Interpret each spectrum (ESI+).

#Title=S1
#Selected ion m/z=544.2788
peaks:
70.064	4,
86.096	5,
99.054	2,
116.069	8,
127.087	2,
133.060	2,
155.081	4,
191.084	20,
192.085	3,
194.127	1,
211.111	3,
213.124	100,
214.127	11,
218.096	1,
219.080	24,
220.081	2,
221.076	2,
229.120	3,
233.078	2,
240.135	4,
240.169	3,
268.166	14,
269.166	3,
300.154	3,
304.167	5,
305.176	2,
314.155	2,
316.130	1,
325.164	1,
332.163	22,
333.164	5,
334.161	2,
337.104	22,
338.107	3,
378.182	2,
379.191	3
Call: Small ions: 116.069 C5H10NO2+, 86.096 C5H12N+. Elutes at 147 s.

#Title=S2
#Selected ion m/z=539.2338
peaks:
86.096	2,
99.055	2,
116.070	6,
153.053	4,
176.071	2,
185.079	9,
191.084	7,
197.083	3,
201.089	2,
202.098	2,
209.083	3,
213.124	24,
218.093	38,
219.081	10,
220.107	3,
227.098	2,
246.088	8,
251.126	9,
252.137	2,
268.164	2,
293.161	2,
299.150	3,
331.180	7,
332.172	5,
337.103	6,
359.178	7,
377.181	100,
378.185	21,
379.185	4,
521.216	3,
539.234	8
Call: Losses from the precursor: C6H10O5 to 377.181. Small ions: 116.070 C5H10NO2+. Elutes at 151 s.

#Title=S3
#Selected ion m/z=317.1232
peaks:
105.033	32 "C7H5O+",
139.075	4 "C8H11O2+",
149.060	100 "C9H9O2+",
150.064	9,
151.075	3,
152.047	10,
153.054	4 "C8H9O3+",
154.062	4,
155.071	3,
163.040	3,
166.063	7,
167.070	17 "C9H11O3+",
169.052	3,
170.058	7,
178.063	18,
179.035	8,
179.069	3,
181.085	8 "C10H13O3+",
182.058	35,
183.063	5,
185.080	5 "C9H13O4+",
191.069	4,
192.078	5,
194.058	40,
195.063	6,
197.081	41 "C10H13O4+",
198.084	3,
205.049	3,
209.081	14 "C11H13O4+",
219.102	3,
220.072	6,
221.081	4 "C12H13O4+ (loss of C2H8O4)",
227.091	4 "C11H15O5+ (loss of C3H6O3)",
235.097	7 "C13H15O4+ (loss of CH6O4)",
251.091	4,
263.092	7 "C14H15O5+ (loss of 3 H2O)"
Call: Best ion formula, uncertain: C14H21O8+. This spectrum alone may not be enough to confirm it. Confidence 0.70. Elutes at 152 s.

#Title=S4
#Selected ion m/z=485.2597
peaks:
84.043	12,
86.096	21 "C5H12N+",
87.100	1,
129.066	3,
130.051	1,
132.102	81 "C6H14NO2+",
133.105	6,
141.067	4,
147.076	1,
197.129	93 "C10H17N2O2+",
198.131	11,
199.136	1,
209.076	1,
225.124	8 "C11H17N2O3+",
229.116	1,
241.142	2,
243.134	100 "C11H19N2O4+",
244.138	14,
245.141	2,
301.073	3
Call: Best ion formula, uncertain: C22H37N4O8+. Confidence 0.90. Elutes at 157 s.

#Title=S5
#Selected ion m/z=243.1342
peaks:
84.043	100 "C4H6NO+",
85.046	2,
86.095	59 "C5H12N+",
87.098	3,
129.067	2,
132.102	17 "C6H14NO2+",
133.106	2,
152.108	2,
197.129	7 "C10H17N2O2+ (loss of CH2O2)",
199.063	1,
217.074	1,
241.140	2
Call: Composition C11H19N2O4+; not identified further. A better scan would help confirm this. Confidence 0.96. Elutes at 158 s.

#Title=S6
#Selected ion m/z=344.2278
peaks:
81.035	3,
84.044	2,
86.097	3,
87.044	5 "C4H7O2+",
89.059	100 "C4H9O2+",
90.063	4,
99.042	2,
105.033	54 "C7H5O+",
106.036	6,
107.068	3,
128.107	4,
129.102	2,
133.086	76 "C6H13O3+",
134.088	4,
139.978	4,
157.990	4,
163.076	50 "C10H11O2+",
164.078	6,
170.117	2,
177.113	19 "C8H17O4+",
181.051	2,
184.134	7 "C10H18NO2+",
186.075	3,
186.150	17 "C10H20NO2+",
188.129	9 "C9H18NO3+",
197.129	3,
199.113	3,
231.129	3,
243.049	3,
261.061	3,
283.172	3,
287.066	2,
299.093	2,
315.060	3,
327.200	15 "C14H31O8+ (loss of NH3)"
Call: Likely heptaethylene glycol, OCCOCCOCCOCCOCCOCCOCCO (C14H30O8, [M+NH4]+). Confidence 0.86. Elutes at 158 s.
Possible structures for C14H30O8 [M+NH4]+ (probability): heptaethylene glycol, OCCOCCOCCOCCOCCOCCOCCO: 86% | something else: 14%

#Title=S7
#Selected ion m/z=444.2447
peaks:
72.080	4 "C4H10N+",
86.096	14 "C5H12N+",
114.091	37 "C6H12NO+",
115.094	3,
125.107	7 "C7H13N2+",
128.107	1,
133.061	19 "C4H9N2O3+",
143.118	36 "C7H15N2O+",
144.121	3,
153.102	7 "C8H13N2O+",
171.113	60 "C8H15N2O2+",
172.117	5,
181.097	15 "C9H13N2O2+",
182.100	2,
185.129	10 "C9H17N2O2+",
199.108	100 "C9H15N2O3+",
200.111	10,
213.124	2,
229.117	2,
246.145	5 "C10H20N3O4+",
256.205	1,
284.197	4 "C14H26N3O3+",
312.192	2
Call: Likely formula C19H33N5O7 ([M+H]+, ion C19H34N5O7+). Confidence 0.82. Elutes at 160 s.

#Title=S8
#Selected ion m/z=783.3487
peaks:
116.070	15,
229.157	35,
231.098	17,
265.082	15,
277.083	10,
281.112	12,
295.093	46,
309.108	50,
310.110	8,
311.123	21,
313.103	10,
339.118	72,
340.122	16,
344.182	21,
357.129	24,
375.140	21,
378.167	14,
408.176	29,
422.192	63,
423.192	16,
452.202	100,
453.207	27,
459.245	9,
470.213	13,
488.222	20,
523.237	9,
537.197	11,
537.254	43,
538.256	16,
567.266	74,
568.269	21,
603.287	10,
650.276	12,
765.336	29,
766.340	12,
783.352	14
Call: Losses from the precursor: H2O to 765.336. Small ions: 116.070 C5H10NO2+. Elutes at 162 s.

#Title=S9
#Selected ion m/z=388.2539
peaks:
84.080	1,
86.097	3,
87.043	6 "C4H7O2+",
89.059	100 "C4H9O2+",
90.063	5,
107.070	3,
114.039	1,
114.091	5,
121.065	2,
128.106	5,
130.087	2,
131.070	3,
132.103	1,
133.086	77 "C6H13O3+",
134.089	6,
137.096	1,
148.076	3,
174.114	2,
177.113	19 "C8H17O4+",
178.118	2,
192.066	1,
195.124	2,
205.088	1,
219.160	6,
220.167	1,
221.137	3,
227.179	2,
232.118	1,
239.151	4,
243.080	2,
247.154	4,
271.080	1,
283.173	2,
327.200	2,
371.229	11 "C16H35O9+ (loss of NH3)",
372.228	1
Call: Likely Octaethylene glycol, OCCOCCOCCOCCOCCOCCOCCOCCO (C16H34O9, [M+NH4]+). Confidence 0.86. Elutes at 171 s.
Possible structures for C16H34O9 [M+NH4]+ (probability): Octaethylene glycol, OCCOCCOCCOCCOCCOCCOCCOCCO: 86% | something else: 14%

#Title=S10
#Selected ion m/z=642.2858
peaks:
86.096	9 "C5H12N+",
130.063	3,
164.107	15 "C10H14NO+",
187.063	6,
188.071	10 "C11H10NO2+",
194.118	5 "C11H16NO2+",
196.133	28 "C11H18NO2+",
197.136	4,
205.097	15 "C11H13N2O2+",
212.129	6 "C11H18NO3+",
213.124	6 "C10H17N2O3+",
230.139	21 "C11H20NO4+",
239.139	8 "C12H19N2O3+",
283.107	8 "C16H15N2O3+",
313.121	6,
318.181	21 "C17H24N3O3+",
319.186	4,
325.160	3,
349.142	4,
392.193	8 "C17H30NO9+",
396.191	100,
397.196	29,
398.201	7,
408.189	11,
409.193	4,
426.202	33,
427.207	9,
444.212	36,
445.214	8,
462.222	28 "C23H32N3O7+",
463.225	7,
606.265	21 "C29H40N3O11+ (loss of 2 H2O)",
607.269	7,
624.272	11 "C29H42N3O12+ (loss of H2O)",
625.279	5,
642.289	4 "C29H44N3O13+ (precursor)"
Call: Best ion formula, uncertain: C29H44N3O13+. Confidence 0.53. Elutes at 173 s.

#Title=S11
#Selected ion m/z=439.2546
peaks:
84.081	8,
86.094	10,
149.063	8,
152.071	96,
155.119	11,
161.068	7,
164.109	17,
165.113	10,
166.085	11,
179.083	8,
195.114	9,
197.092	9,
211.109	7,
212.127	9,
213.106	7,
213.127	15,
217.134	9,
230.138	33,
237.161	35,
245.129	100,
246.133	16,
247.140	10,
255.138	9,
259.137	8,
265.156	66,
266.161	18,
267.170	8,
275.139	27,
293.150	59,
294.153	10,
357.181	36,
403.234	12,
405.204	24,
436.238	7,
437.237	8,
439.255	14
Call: Losses from the precursor: 2 H2O to 403.234. Small ions: 84.081 C5H10N+. Elutes at 177 s.

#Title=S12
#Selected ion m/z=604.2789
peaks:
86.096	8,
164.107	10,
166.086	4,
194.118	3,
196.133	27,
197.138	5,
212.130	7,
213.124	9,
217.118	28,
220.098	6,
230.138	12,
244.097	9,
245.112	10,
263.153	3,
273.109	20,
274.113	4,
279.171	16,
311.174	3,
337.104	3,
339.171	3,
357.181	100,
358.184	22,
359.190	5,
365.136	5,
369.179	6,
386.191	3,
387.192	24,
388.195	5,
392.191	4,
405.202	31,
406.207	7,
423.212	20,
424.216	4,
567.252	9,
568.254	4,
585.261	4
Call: Small ions: 86.096 C5H12N+. Elutes at 177 s.

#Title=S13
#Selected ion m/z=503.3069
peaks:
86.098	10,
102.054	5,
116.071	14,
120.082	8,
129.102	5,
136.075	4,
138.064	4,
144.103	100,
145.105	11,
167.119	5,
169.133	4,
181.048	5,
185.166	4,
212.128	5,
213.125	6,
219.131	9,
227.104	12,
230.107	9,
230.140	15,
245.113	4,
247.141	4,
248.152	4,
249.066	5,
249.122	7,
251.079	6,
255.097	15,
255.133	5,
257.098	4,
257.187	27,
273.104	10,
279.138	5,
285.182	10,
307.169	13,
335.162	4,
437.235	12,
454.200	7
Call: Best ion formula, uncertain: C22H47O12+. A better scan would help confirm this. Much of the strong signal is not assigned to this ion. Elutes at 178 s.

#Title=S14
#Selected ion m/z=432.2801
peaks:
70.065	12,
86.096	10,
87.043	11 "C4H7O2+",
89.059	100 "C4H9O2+",
90.065	5,
103.038	12 "C4H7O3+",
116.070	8,
129.102	6,
131.067	5,
133.086	97 "C6H13O3+",
134.087	7,
144.104	5,
150.057	4,
157.131	5,
164.109	5 "C10H14NO+",
165.091	5 "C10H13O2+",
166.124	15 "C10H16NO+",
174.075	5 "C7H12NO4+",
175.098	6 "C8H15O4+",
177.114	36 "C8H17O4+",
178.115	4,
184.133	10 "C10H18NO2+",
188.067	5,
194.113	6,
221.137	9 "C10H21O5+",
225.117	5,
229.155	5,
230.140	9 "C11H20NO4+",
231.054	16,
243.146	5,
245.146	6,
247.111	16,
249.064	14,
255.100	9,
327.199	6 "C14H31O8+",
415.250	11 "C18H39O10+ (loss of NH3)"
Call: Likely Nonaethylene glycol, OCCOCCOCCOCCOCCOCCOCCOCCOCCO (C18H38O10, [M+NH4]+). Confidence 0.74. Elutes at 181 s.
Possible structures for C18H38O10 [M+NH4]+ (probability): Nonaethylene glycol, OCCOCCOCCOCCOCCOCCOCCOCCOCCO: 74% | something else: 26%

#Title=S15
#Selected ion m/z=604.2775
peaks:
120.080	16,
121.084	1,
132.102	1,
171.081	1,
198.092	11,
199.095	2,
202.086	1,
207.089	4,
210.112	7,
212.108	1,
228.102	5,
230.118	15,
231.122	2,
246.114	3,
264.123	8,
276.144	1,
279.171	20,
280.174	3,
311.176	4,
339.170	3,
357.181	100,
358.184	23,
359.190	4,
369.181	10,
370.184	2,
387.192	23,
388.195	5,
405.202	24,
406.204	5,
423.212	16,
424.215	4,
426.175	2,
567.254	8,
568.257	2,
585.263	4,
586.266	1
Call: Tentative formulas, best first: C31H42NO11+ (score 0.63, explains 96%). Top candidate: [M+H]+ of C31H41NO11. If C31H42NO11+: assigned ions: 264.123 C14H18NO4+, 230.118 C14H16NO2+, 228.102 C14H14NO2+, 210.112 C11H16NO3+, 198.092 C13H12NO+, 120.080 C8H10N+. Elutes at 183 s.

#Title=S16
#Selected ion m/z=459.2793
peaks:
81.034	4 "C5H5O+",
86.094	9,
87.043	5 "C4H7O2+",
89.059	100 "C4H9O2+",
90.063	10,
98.096	4,
99.044	11 "C5H7O2+",
107.071	4,
116.067	7,
120.082	4,
128.107	5,
133.085	83 "C6H13O3+",
137.060	8 "C8H9O2+",
149.058	6,
153.088	4,
175.098	4,
177.112	13 "C8H17O4+",
183.114	6,
184.137	5,
201.120	7,
203.060	4,
204.086	5,
217.080	4,
229.115	7,
233.075	11,
235.089	4,
237.121	6,
249.071	4,
249.113	6 "C14H17O4+",
277.084	4,
307.122	4,
405.214	5,
439.201	5,
456.227	4,
457.203	6,
457.262	4
Call: Likely decaethylene glycol, OCCOCCOCCOCCOCCOCCOCCOCCOCCOCCO (C20H42O11, [M+H]+). Confidence 0.81. Elutes at 187 s.
Possible structures for C20H42O11 [M+H]+ (probability): decaethylene glycol, OCCOCCOCCOCCOCCOCCOCCOCCOCCOCCO: 81% | something else: 19%

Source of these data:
Organism or sample type: Homo sapiens
Mass spectrometer: maXis
Preparation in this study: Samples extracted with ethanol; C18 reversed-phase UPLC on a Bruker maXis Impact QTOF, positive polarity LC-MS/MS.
Material: feces
Clinical group: healthy late preterm infant
Method: C18 RP-UPLC maXis Impact positive mode
